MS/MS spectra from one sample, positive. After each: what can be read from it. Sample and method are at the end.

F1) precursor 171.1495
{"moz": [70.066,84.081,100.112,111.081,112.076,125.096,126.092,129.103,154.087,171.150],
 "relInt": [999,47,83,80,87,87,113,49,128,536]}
Likely formula C9H18N2O ([M+H]+, ion C9H19N2O+). Class: Carboxylic acids and derivatives. Elutes at 47 s.
Fragment ions: m/z 70.066 C4H8N+; m/z 84.081 C5H10N+; m/z 100.112 C6H14N+; m/z 111.081 C7H11O+; m/z 112.076 C6H10NO+; m/z 125.096 C8H13O+; m/z 126.092 C7H12NO+; m/z 129.103 C6H13N2O+; m/z 171.150 C9H19N2O+ (precursor)

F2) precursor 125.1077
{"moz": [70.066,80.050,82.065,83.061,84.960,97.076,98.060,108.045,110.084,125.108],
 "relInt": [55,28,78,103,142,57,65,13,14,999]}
Best ion formula, uncertain: C7H13N2+. Elutes at 35 s.
Fragment ions: m/z 70.066 C4H8N+; m/z 80.050 C5H6N+; m/z 82.065 C5H8N+; m/z 83.061 C4H7N2+; m/z 97.076 C5H9N2+; m/z 125.108 C7H13N2+ (precursor)

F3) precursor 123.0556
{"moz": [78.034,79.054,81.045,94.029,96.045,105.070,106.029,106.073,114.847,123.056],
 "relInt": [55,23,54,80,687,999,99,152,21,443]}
Likely formula C6H6N2O ([M+H]+, ion C6H7N2O+). Elutes at 44 s.

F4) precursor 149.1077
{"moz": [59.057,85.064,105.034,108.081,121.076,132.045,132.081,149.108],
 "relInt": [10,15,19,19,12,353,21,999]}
Best ion formula, uncertain: C9H13N2+. Elutes at 36 s.

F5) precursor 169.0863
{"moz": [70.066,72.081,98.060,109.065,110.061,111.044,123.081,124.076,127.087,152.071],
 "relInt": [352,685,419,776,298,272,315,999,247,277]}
Neutral losses: CH2O2 to 123.081, C2H4O2 to 109.065. Low-mass fragments fit 127.087 C6H11N2O+, 124.076 C7H10NO+, 123.081 C8H11O+, 111.044 C6H7O2+, 110.061 C6H8NO+, 109.065 C7H9O+, 98.060 C5H8NO+. Elutes at 47 s.

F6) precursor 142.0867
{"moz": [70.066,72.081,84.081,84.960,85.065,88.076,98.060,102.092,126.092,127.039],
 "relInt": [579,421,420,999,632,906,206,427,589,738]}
The ion is C7H12NO2+. Elutes at 36 s.
Fragment ions: m/z 70.066 C4H8N+; m/z 72.081 C4H10N+; m/z 84.081 C5H10N+; m/z 85.065 C5H9O+; m/z 88.076 C4H10NO+; m/z 98.060 C5H8NO+

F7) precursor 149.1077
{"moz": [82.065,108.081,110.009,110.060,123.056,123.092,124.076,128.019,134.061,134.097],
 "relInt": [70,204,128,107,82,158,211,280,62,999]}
The ion is C9H13N2+. Elutes at 42 s.

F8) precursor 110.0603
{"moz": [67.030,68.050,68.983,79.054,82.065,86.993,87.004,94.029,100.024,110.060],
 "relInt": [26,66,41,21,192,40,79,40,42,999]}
Likely formula C6H7NO ([M+H]+, ion C6H8NO+). Elutes at 35 s.
Fragment ions: m/z 68.050 C4H6N+; m/z 82.065 C5H8N+; m/z 94.029 C5H4NO+; m/z 110.060 C6H8NO+ (precursor)

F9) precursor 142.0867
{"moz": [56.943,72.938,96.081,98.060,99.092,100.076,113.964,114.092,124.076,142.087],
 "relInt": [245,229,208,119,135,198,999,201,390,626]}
Likely formula C7H11NO2 ([M+H]+, ion C7H12NO2+). Elutes at 41 s.

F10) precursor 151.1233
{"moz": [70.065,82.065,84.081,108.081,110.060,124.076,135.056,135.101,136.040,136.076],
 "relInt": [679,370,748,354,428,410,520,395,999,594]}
Best ion formula, uncertain: C9H15N2+. This scan alone may not settle the call. Some main peaks are unassigned, so the spectrum may be mixed. Elutes at 43 s.

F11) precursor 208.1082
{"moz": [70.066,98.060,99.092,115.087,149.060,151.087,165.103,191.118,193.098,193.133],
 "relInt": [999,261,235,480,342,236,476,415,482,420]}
The ion is C10H14N3O2+. This scan alone may not settle the call. Elutes at 42 s.
Fragment ions: m/z 70.066 C4H8N+; m/z 98.060 C5H8NO+; m/z 99.092 C5H11N2+; m/z 115.087 C5H11N2O+; m/z 149.060 C9H9O2+; m/z 151.087 C8H11N2O+; m/z 165.103 C9H13N2O+

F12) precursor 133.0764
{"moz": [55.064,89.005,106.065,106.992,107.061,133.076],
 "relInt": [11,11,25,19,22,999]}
The ion is C8H9N2+. This scan alone may not settle the call. Elutes at 45 s.
Fragment ions: m/z 106.065 C7H8N+; m/z 107.061 C6H7N2+; m/z 133.076 C8H9N2+ (precursor)

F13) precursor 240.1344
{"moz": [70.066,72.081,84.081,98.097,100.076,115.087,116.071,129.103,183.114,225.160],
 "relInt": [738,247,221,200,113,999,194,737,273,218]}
Likely formula C11H17N3O3 ([M+H]+, ion C11H18N3O3+). This scan alone may not settle the call. Elutes at 48 s.
Fragment ions: m/z 70.066 C4H8N+; m/z 72.081 C4H10N+; m/z 84.081 C5H10N+; m/z 98.097 C6H12N+; m/z 100.076 C5H10NO+; m/z 115.087 C5H11N2O+; m/z 116.071 C5H10NO2+; m/z 129.103 C6H13N2O+; m/z 183.114 C9H15N2O2+
Structure candidates for C11H17N3O3 [M+H]+, most likely first: O=C1CCC(C(=O)NCC(=O)N2CCCC2)N1, p=0.19; something else, p=0.81

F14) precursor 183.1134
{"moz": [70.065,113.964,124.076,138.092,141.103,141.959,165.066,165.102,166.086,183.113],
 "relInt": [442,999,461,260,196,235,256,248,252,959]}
Best ion formula, uncertain: C9H15N2O2+. This scan alone may not settle the call. Elutes at 48 s.
Fragment ions: m/z 70.065 C4H8N+; m/z 124.076 C7H10NO+; m/z 138.092 C8H12NO+; m/z 141.103 C7H13N2O+; m/z 165.102 C9H13N2O+; m/z 166.086 C9H12NO2+; m/z 183.113 C9H15N2O2+ (precursor)

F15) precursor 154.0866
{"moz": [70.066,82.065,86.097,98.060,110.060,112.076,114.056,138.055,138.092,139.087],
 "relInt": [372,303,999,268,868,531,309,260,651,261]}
Best ion formula, uncertain: C8H12NO2+. Elutes at 45 s.
Fragment ions: m/z 70.066 C4H8N+; m/z 82.065 C5H8N+; m/z 98.060 C5H8NO+; m/z 110.060 C6H8NO+; m/z 112.076 C6H10NO+; m/z 114.056 C5H8NO2+; m/z 138.055 C7H8NO2+

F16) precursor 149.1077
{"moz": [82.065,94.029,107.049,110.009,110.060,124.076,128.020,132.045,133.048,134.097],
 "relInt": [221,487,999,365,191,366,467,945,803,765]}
The ion is C9H13N2+. This scan alone may not settle the call. Some main peaks are unassigned, so the spectrum may be mixed. Elutes at 36 s.

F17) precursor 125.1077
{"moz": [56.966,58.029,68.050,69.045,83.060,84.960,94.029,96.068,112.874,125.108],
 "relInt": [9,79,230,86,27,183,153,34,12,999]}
Best ion formula, uncertain: C7H13N2+. This scan alone may not settle the call. Elutes at 50 s.

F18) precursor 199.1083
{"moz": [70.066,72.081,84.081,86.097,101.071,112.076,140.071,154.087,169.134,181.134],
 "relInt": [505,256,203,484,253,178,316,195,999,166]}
Likely formula C9H14N2O3 ([M+H]+, ion C9H15N2O3+). Elutes at 49 s.
Fragment ions: m/z 70.066 C4H8N+; m/z 72.081 C4H10N+; m/z 84.081 C5H10N+; m/z 86.097 C5H12N+; m/z 101.071 C4H9N2O+; m/z 112.076 C6H10NO+; m/z 140.071 C7H10NO2+; m/z 154.087 C8H12NO2+

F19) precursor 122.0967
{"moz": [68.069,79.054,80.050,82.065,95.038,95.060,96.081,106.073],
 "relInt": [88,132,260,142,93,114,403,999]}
Likely formula C8H11N ([M+H]+, ion C8H12N+). Some main peaks are unassigned, so the spectrum may be mixed. Elutes at 41 s.

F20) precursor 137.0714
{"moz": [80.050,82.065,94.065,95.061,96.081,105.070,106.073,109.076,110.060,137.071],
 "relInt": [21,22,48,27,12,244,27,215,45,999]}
The ion is C7H9N2O+. Elutes at 50 s.
Fragment ions: m/z 80.050 C5H6N+; m/z 82.065 C5H8N+; m/z 94.065 C6H8N+; m/z 95.061 C5H7N2+; m/z 109.076 C6H9N2+; m/z 110.060 C6H8NO+; m/z 137.071 C7H9N2O+ (precursor)

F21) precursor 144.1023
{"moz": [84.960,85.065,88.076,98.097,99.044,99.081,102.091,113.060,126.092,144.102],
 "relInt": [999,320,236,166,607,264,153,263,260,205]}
The ion is C7H14NO2+. Elutes at 46 s.
Fragment ions: m/z 85.065 C5H9O+; m/z 88.076 C4H10NO+; m/z 98.097 C6H12N+; m/z 99.044 C5H7O2+; m/z 99.081 C6H11O+; m/z 102.091 C5H12NO+; m/z 113.060 C6H9O2+; m/z 126.092 C7H12NO+; m/z 144.102 C7H14NO2+ (precursor)

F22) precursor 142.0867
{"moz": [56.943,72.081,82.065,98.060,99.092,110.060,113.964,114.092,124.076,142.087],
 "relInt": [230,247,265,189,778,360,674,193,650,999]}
Likely formula C7H11NO2 ([M+H]+, ion C7H12NO2+). Elutes at 35 s.
Fragment ions: m/z 72.081 C4H10N+; m/z 82.065 C5H8N+; m/z 98.060 C5H8NO+; m/z 110.060 C6H8NO+; m/z 114.092 C6H12NO+; m/z 124.076 C7H10NO+; m/z 142.087 C7H12NO2+ (precursor)

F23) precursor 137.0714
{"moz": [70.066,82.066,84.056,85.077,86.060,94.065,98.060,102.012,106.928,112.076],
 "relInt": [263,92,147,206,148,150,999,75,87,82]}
Best ion formula, uncertain: C7H9N2O+. Elutes at 35 s.
Fragment ions: m/z 70.066 C4H8N+; m/z 82.066 C5H8N+; m/z 94.065 C6H8N+; m/z 98.060 C5H8NO+

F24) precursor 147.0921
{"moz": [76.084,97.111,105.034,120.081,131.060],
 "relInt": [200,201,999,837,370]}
The ion is C9H11N2+. Some main peaks are unassigned, so the spectrum may be mixed. Elutes at 46 s.

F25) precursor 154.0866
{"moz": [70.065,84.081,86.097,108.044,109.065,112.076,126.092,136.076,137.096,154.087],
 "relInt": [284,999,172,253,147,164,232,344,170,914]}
The ion is C8H12NO2+. This scan alone may not settle the call. Elutes at 45 s.
Fragment ions: m/z 70.065 C4H8N+; m/z 84.081 C5H10N+; m/z 108.044 C6H6NO+; m/z 109.065 C7H9O+; m/z 112.076 C6H10NO+; m/z 126.092 C7H12NO+; m/z 136.076 C8H10NO+; m/z 154.087 C8H12NO2+ (precursor)

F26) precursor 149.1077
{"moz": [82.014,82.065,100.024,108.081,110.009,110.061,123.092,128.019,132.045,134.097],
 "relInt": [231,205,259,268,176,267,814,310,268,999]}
The ion is C9H13N2+. Elutes at 39 s.

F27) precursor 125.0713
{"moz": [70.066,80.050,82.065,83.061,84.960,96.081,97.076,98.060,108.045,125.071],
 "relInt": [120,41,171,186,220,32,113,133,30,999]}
Likely formula C6H8N2O ([M+H]+, ion C6H9N2O+). Elutes at 35 s.
Fragment ions: m/z 70.066 C4H8N+; m/z 80.050 C5H6N+; m/z 82.065 C5H8N+; m/z 83.061 C4H7N2+; m/z 97.076 C5H9N2+; m/z 98.060 C5H8NO+; m/z 108.045 C6H6NO+; m/z 125.071 C6H9N2O+ (precursor)

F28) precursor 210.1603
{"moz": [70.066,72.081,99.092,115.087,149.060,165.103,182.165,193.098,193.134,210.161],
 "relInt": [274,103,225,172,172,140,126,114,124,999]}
Best ion formula, uncertain: C11H20N3O+. This scan alone may not settle the call. Elutes at 43 s.
Fragment ions: m/z 70.066 C4H8N+; m/z 72.081 C4H10N+; m/z 99.092 C5H11N2+; m/z 115.087 C5H11N2O+; m/z 165.103 C9H13N2O+; m/z 182.165 C10H20N3+; m/z 193.134 C11H17N2O+; m/z 210.161 C11H20N3O+ (precursor)

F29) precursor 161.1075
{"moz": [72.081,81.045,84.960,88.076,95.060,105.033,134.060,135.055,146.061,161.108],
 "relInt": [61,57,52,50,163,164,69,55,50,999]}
The ion is C10H13N2+. This scan alone may not settle the call. Elutes at 42 s.

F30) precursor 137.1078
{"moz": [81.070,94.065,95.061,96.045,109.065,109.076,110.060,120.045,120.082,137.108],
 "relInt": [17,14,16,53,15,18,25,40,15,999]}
Best ion formula, uncertain: C8H13N2+. Elutes at 38 s.

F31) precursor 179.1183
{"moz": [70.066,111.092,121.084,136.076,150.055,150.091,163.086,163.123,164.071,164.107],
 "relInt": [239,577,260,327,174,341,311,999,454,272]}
Best ion formula, uncertain: C10H15N2O+. Possibly formed in the source. Elutes at 43 s.
Fragment ions: m/z 70.066 C4H8N+; m/z 111.092 C6H11N2+; m/z 136.076 C8H10NO+; m/z 150.091 C9H12NO+; m/z 163.086 C9H11N2O+

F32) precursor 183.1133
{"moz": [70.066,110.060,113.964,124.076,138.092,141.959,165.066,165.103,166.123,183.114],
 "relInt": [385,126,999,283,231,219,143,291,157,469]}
Best ion formula, uncertain: C9H15N2O2+. This scan alone may not settle the call. Elutes at 42 s.
Fragment ions: m/z 70.066 C4H8N+; m/z 110.060 C6H8NO+; m/z 124.076 C7H10NO+; m/z 138.092 C8H12NO+; m/z 165.103 C9H13N2O+; m/z 183.114 C9H15N2O2+ (precursor)

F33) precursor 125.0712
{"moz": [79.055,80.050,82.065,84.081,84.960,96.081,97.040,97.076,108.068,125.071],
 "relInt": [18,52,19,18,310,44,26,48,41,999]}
Best ion formula, uncertain: C6H9N2O+. Elutes at 40 s.

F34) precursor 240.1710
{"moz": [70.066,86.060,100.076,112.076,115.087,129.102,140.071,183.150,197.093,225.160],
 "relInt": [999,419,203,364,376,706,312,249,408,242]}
Best ion formula, uncertain: C12H22N3O2+. Elutes at 38 s.
Fragment ions: m/z 70.066 C4H8N+; m/z 86.060 C4H8NO+; m/z 100.076 C5H10NO+; m/z 112.076 C6H10NO+; m/z 115.087 C5H11N2O+; m/z 129.102 C6H13N2O+; m/z 140.071 C7H10NO2+; m/z 183.150 C10H19N2O+

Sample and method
Organism or sample type: Homo sapiens
Mass spectrometer: Q Exactive
Sample: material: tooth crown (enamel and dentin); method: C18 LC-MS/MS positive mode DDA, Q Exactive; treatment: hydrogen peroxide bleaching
Title: phase 3 300 human teeth samples
Keywords: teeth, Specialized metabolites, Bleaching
